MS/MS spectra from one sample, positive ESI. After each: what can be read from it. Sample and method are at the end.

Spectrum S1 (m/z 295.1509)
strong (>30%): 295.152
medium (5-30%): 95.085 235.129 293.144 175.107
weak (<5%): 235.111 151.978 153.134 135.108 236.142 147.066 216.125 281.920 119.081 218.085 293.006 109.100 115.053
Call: Tentative composition C14H24NaO5+. A better scan would help confirm this. Elutes at 4.3 min.

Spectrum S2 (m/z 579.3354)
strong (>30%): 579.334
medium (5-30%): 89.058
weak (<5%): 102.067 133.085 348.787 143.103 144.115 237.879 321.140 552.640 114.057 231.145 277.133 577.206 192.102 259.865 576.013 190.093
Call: Tentative composition C26H52NaO12+. This ion alone may not settle the call. Elutes at 4.3 min.

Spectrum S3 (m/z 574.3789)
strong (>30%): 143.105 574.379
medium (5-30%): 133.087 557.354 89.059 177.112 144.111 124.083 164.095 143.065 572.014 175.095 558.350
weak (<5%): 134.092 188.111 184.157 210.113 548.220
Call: Composition C26H56NO12+; not identified further. A better scan would help confirm this. Elutes at 4.3 min.

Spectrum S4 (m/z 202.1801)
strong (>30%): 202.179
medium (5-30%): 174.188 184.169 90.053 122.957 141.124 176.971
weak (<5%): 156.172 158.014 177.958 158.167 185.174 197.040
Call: C11H24NO2+; most likely C11H23NO2 as [M+H]+. No structure assigned. Elutes at 4.3 min.

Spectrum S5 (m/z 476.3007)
strong (>30%): 476.301 [C27H42NO6+ precursor]
medium (5-30%): 325.252 [C23H33O+] 371.258 [C24H35O3+] 147.117 [C11H15+] 353.248 [C24H33O2+] 326.257 357.273 133.100 [C10H13+]
weak (<5%): 372.255 [C23H34NO3+] 199.151 458.286 335.231 459.292 307.245 [C16H35O5+] 177.124 211.149 [C16H19+] 200.155 106.050 [C3H8NO3+]
Call: C27H42NO6+; most likely C27H41NO6 as [M+H]+. No structure assigned. Elutes at 4.3 min.

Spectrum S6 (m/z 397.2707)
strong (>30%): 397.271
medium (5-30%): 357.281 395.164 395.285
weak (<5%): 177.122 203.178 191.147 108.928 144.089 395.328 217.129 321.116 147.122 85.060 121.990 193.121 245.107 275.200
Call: Tentative composition C24H38NaO3+. A better scan would help confirm this. Elutes at 4.4 min.

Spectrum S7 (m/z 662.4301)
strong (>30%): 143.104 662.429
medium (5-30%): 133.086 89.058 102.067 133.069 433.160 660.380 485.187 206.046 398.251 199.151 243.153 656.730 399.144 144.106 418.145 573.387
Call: Composition C30H64NO14+; not identified further. A better scan would help confirm this. Some main peaks are unassigned, so the spectrum may be mixed. Elutes at 4.4 min.

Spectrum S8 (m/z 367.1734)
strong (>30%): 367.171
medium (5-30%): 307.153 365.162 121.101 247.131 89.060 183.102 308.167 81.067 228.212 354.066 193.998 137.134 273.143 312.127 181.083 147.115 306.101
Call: Tentative composition C17H28NaO7+. A better scan would help confirm this. Elutes at 4.4 min.

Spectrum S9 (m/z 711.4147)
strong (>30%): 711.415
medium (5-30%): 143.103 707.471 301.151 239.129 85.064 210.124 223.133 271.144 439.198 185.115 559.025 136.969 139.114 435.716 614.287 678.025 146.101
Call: Tentative composition C32H64NaO15+. This ion alone may not settle the call. Elutes at 4.4 min.

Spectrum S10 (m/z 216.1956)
strong (>30%): 216.195 [C12H26NO2+ precursor] 174.186 [C10H24NO+ (C2H2O lost)]
medium (5-30%): 156.181 75.012 137.147 205.077 99.081 [C6H11O+] 100.873 199.080 199.149
Call: Tentative composition C12H26NO2+. Elutes at 4.4 min.
Structure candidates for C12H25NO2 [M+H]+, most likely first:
  4-(hexylamino)butyl acetate, CCCCCCNCCCCOC(C)=O, p=0.20
  5-(3-methylbutylamino)pentyl acetate, CC(=O)OCCCCCNCCC(C)C, p=0.03
  something else, p=0.77

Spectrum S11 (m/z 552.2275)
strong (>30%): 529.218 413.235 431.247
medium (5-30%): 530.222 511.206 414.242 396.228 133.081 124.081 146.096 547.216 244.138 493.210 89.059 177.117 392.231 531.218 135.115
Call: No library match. No formula scored well. Low-mass fragments fit 146.096 C10H12N+, 89.059 C4H9O2+. Elutes at 4.5 min.

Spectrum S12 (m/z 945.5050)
strong (>30%): 357.281 [C21H41O2S+]
medium (5-30%): 358.283 375.282 848.547 [C48H80O10S+•] 847.531 169.100 161.103 471.295 298.133 319.210 347.161 393.171 511.350 [C26H55O5S2+] 235.174 277.214 [C18H29O2+] 263.140 293.179 [C14H29O4S+] 782.475
Call: Tentative composition C48H81O14S2+. Elutes at 4.5 min.

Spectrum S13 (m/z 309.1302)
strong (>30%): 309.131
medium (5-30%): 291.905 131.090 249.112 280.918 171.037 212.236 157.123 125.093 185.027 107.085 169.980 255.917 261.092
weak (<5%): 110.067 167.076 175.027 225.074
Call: Tentative composition C14H22NaO6+. A better scan would help confirm this. Elutes at 4.5 min.

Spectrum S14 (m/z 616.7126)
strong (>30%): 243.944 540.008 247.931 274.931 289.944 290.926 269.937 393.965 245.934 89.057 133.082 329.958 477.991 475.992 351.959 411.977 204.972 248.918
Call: Likely inorganic or metal-containing ion. Elutes at 4.5 min.

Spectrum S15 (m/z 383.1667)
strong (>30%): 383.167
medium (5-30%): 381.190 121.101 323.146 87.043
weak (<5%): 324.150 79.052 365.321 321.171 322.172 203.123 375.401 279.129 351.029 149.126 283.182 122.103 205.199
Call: Tentative composition C17H28NaO8+. A better scan would help confirm this. Elutes at 4.6 min.

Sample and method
Organism: Homo sapiens
Mass spectrometer: maXis
Study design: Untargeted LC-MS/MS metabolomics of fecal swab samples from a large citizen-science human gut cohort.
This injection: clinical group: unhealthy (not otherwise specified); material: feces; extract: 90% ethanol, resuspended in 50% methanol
Study: AmericanGut3K dataset
MassIVE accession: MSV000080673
